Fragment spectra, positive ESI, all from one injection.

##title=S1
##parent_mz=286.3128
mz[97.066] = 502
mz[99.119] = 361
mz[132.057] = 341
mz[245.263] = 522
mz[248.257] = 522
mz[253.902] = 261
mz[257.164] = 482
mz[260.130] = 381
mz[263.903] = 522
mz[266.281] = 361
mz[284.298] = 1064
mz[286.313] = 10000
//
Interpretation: Tentative composition C18H40NO+. A better scan would help confirm this. It comes off at 11.9 min.

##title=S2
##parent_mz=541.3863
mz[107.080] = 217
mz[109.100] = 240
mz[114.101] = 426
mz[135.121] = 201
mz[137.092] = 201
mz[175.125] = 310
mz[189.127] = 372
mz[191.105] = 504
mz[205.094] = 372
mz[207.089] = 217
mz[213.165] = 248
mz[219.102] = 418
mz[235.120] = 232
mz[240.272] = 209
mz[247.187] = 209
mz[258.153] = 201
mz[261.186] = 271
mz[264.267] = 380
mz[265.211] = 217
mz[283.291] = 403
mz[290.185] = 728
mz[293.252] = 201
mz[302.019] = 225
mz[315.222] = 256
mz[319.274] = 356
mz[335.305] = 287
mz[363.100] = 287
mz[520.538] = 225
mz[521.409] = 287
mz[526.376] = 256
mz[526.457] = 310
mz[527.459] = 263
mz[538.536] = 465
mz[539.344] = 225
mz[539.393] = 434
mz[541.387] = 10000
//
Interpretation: Tentative composition C34H53O5+. A better scan would help confirm this. It comes off at 12.0 min.

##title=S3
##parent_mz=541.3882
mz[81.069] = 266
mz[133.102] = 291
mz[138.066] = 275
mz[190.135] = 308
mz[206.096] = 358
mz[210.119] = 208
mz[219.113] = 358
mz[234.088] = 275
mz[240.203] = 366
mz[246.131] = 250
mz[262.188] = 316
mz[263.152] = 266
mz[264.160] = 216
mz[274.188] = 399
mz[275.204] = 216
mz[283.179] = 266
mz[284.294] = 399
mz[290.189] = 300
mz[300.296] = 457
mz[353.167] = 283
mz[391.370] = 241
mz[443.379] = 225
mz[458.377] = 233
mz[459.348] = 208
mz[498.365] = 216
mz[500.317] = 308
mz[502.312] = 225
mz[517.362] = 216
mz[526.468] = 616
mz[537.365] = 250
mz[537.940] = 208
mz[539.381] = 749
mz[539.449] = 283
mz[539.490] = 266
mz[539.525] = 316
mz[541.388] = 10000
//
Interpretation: Tentative composition C34H53O5+. A better scan would help confirm this. It comes off at 12.0 min.

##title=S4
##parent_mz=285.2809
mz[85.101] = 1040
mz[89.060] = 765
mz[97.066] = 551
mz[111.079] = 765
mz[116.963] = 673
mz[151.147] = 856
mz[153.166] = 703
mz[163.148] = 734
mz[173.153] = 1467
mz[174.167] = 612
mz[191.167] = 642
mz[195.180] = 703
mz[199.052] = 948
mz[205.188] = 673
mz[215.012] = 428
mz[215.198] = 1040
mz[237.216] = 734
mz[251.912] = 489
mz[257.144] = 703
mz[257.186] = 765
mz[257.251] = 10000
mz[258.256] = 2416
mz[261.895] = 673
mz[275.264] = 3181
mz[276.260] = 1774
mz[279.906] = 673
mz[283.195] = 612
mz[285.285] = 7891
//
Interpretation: Mass differences fit C2H4 to 257.251. Low-mass fragments fit 153.166 C11H21+, 89.060 C4H9O2+, 85.101 C6H13+. It comes off at 12.2 min.

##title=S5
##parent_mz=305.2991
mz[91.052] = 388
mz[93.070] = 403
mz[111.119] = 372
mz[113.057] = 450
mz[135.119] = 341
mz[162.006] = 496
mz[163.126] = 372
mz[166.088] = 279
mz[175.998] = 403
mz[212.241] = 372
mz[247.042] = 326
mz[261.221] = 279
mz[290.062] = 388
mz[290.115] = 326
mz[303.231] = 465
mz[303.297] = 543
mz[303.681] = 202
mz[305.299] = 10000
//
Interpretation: Tentative composition C20H37N2+. A better scan would help confirm this. It comes off at 12.1 min.

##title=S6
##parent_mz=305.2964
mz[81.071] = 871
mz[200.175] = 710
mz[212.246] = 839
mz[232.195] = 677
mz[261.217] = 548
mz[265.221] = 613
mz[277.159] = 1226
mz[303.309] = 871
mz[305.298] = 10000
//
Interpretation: Tentative composition C20H37N2+. A better scan would help confirm this. It comes off at 12.1 min.

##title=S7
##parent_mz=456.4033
mz[84.870] = 349
mz[85.097] = 236
mz[87.889] = 382
mz[91.038] = 247 [C3H7O3+]
mz[100.079] = 259
mz[102.092] = 270 [C5H12NO+]
mz[118.084] = 529
mz[138.131] = 326
mz[142.124] = 4285 [C8H16NO+]
mz[143.125] = 236
mz[144.144] = 382
mz[170.153] = 191
mz[174.150] = 2228 [C9H20NO2+]
mz[185.120] = 225 [C10H17O3+]
mz[200.084] = 202
mz[264.270] = 281 [C18H34N+ (C9H20O4 lost)]
mz[283.092] = 484
mz[283.265] = 3430 [C18H35O2+ (C9H19NO2 lost)]
mz[316.296] = 236
mz[324.124] = 202
mz[338.212] = 338
mz[356.320] = 675 [C21H42NO3+ (C6H12O lost)]
mz[409.334] = 214
mz[427.353] = 191
mz[432.753] = 326
mz[453.343] = 146
mz[453.401] = 247
mz[453.436] = 225
mz[453.486] = 2554
mz[453.972] = 315
mz[454.380] = 270
mz[454.440] = 484
mz[454.496] = 709
mz[456.406] = 10000 [precursor]
//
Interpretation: Tentative composition C27H54NO4+. A better scan would help confirm this. (p = 0.87). It comes off at 12.0 min.

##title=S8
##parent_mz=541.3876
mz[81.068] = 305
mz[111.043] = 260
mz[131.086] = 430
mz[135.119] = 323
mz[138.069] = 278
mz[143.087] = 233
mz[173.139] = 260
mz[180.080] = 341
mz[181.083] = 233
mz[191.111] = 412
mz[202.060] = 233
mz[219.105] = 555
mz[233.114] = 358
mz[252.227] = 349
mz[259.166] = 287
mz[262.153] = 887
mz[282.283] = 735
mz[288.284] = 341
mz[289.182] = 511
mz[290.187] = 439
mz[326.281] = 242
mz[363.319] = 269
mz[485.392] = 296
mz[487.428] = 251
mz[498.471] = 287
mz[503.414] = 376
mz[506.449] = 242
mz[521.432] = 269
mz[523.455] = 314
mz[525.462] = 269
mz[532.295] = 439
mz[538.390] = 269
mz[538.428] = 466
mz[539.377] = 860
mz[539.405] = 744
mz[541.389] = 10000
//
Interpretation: Tentative composition C34H53O5+. A better scan would help confirm this. It comes off at 12.1 min.

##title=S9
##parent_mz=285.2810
mz[80.061] = 500
mz[83.086] = 1387 [C6H11+]
mz[85.102] = 1455 [C6H13+]
mz[89.058] = 886
mz[97.065] = 750 [C6H9O+ (C12H28O lost)]
mz[99.116] = 637
mz[101.056] = 637
mz[103.078] = 477
mz[104.078] = 432
mz[105.041] = 545
mz[109.104] = 432
mz[116.974] = 386
mz[117.094] = 704
mz[119.018] = 364
mz[121.098] = 568
mz[125.137] = 591
mz[145.119] = 341
mz[153.121] = 545
mz[153.191] = 704
mz[157.120] = 568
mz[169.198] = 318
mz[199.169] = 568 [C12H23O2+ (C6H14 lost)]
mz[206.188] = 432
mz[230.815] = 955
mz[242.869] = 568
mz[244.167] = 523
mz[251.133] = 523
mz[256.105] = 409
mz[257.200] = 591
mz[257.249] = 10000 [C16H33O2+ (C2H4 lost)]
mz[258.251] = 2091
mz[261.905] = 795
mz[265.258] = 409
mz[275.260] = 5771
mz[277.041] = 341
mz[285.280] = 8613 [precursor]
//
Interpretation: [M+H]+ of C18H36O2; a weak lead is ethyl hexadecanoate, CCCCCCCCCCCCCCCC(=O)OCC or something close to it. Likely class: Fatty Acyls. (p = 0.58). It comes off at 12.2 min.
Candidates for C18H36O2 [M+H]+, with the chance of each: ethyl hexadecanoate, CCCCCCCCCCCCCCCC(=O)OCC, p=0.58; stearic acid, CCCCCCCCCCCCCCCCCC(=O)O, p=0.03; other, p=0.39

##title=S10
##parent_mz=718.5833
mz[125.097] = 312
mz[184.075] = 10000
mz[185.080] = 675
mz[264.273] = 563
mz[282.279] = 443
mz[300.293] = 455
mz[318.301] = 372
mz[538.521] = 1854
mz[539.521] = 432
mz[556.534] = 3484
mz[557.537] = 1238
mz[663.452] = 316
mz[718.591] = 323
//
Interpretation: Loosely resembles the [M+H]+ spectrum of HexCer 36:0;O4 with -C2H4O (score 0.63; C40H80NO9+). Mass differences fit C6H10O5 to 556.534, C6H12O6 to 538.521. It comes off at 12.2 min.

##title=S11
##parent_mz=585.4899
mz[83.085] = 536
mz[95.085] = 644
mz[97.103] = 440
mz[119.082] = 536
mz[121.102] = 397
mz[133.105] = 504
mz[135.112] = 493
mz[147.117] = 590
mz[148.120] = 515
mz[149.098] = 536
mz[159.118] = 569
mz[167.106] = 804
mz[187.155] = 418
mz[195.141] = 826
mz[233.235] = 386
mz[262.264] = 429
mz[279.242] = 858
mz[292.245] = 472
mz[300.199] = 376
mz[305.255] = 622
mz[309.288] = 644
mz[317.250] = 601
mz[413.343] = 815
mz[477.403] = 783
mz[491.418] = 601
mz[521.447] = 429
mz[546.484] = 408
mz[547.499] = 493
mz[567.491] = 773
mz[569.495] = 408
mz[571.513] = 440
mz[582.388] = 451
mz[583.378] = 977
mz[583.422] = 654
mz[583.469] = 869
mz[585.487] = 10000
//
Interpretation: Tentative composition C38H65O4+. A better scan would help confirm this. It comes off at 12.2 min.

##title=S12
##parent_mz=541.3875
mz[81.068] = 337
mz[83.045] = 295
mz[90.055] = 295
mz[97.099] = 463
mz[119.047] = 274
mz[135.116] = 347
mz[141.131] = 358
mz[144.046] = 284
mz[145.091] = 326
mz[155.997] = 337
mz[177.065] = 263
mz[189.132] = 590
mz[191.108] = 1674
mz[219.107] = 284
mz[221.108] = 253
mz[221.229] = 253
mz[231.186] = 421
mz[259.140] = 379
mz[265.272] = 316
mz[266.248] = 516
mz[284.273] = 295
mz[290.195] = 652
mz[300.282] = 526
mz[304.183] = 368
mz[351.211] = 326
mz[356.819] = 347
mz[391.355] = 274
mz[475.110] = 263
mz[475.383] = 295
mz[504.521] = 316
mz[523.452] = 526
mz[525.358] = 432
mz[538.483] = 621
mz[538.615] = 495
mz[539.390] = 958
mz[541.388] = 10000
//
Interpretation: Tentative composition C34H53O5+. A better scan would help confirm this. It comes off at 11.9 min.

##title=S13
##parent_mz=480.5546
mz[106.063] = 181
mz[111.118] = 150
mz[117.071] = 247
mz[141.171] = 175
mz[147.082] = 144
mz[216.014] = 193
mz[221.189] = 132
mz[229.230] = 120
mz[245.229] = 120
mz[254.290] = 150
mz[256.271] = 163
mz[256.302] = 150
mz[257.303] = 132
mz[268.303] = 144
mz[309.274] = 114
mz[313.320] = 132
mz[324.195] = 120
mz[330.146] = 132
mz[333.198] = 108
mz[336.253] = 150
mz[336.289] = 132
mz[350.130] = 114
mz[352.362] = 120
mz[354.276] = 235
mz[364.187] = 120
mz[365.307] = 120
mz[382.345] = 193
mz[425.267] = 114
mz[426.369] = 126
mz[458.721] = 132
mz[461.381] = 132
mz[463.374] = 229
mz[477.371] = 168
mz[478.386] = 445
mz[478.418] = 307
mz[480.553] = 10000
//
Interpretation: Low-mass fragments fit 117.071 C9H9+, 111.118 C8H15+. It comes off at 12.0 min.

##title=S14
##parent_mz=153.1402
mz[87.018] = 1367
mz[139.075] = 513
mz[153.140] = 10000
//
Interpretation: Ion formula C9H17N2+; adduct and structure open. A better scan would help confirm this. It comes off at 12.1 min.

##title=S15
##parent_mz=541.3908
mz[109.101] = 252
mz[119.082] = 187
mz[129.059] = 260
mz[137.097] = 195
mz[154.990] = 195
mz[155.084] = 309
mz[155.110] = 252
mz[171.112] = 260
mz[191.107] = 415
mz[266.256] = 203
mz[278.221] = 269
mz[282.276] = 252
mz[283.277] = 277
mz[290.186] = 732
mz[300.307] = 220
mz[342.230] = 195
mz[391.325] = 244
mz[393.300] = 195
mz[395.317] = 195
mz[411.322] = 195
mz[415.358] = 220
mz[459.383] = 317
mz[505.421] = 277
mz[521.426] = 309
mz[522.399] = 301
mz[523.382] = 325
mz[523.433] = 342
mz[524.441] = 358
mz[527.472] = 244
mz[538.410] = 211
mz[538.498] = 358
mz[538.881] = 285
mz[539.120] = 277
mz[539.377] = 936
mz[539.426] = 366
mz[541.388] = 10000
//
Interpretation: Tentative composition C34H53O5+. A better scan would help confirm this. It comes off at 12.0 min.

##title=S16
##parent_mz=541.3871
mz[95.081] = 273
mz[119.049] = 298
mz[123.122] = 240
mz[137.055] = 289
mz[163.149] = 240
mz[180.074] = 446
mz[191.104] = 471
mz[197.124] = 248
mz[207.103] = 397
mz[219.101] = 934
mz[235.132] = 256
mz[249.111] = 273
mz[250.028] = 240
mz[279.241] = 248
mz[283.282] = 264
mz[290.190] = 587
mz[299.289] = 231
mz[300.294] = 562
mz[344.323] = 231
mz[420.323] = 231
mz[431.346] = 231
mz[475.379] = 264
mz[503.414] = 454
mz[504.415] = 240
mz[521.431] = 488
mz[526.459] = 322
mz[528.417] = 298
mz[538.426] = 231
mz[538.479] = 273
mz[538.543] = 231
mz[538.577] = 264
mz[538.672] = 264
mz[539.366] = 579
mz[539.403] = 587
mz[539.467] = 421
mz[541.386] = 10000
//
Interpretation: Tentative composition C34H53O5+. A better scan would help confirm this. It comes off at 12.0 min.

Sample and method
Species: Mus musculus
Instrument: maXis
Preparation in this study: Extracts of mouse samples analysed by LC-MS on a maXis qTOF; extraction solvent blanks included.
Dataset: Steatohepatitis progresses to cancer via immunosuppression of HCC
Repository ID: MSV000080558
